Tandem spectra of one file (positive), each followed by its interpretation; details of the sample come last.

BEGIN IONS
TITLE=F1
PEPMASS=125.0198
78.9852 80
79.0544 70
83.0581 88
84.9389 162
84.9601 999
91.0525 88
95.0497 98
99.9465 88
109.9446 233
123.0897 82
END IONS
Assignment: Likely inorganic or metal-containing ion. (p = 0.65). Eluted at 68 s.

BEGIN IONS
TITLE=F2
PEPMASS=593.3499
91.0518 76
191.0851 114 C15H11+
233.1278 441 C13H17N2O2+
235.1248 86
276.0611 76
278.1875 999
279.1978 183 C20H25N+•
366.8249 78
368.9546 84
391.0247 76
END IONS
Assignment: Ion formula probably C37H45N4O3+. (p = 0.53). Eluted at 228 s.

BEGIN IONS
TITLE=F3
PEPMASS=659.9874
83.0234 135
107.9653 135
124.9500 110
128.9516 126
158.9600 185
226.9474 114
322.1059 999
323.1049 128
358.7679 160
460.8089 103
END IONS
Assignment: Likely inorganic or metal-containing ion. (p = 0.65). Eluted at 296 s.

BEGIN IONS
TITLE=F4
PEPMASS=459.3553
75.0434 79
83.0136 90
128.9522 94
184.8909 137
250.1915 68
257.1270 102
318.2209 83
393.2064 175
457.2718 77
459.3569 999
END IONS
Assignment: Fragments with one fitting formula: 83.0136 C4H3O2+, 75.0434 C3H7O2+. No confident formula. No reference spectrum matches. Eluted at 385 s.

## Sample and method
Mass spectrometer: maXis
Preparation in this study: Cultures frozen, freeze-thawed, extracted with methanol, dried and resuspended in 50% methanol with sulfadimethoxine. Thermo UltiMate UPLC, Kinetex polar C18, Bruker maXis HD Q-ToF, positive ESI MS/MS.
Run type: pooled QC
Method: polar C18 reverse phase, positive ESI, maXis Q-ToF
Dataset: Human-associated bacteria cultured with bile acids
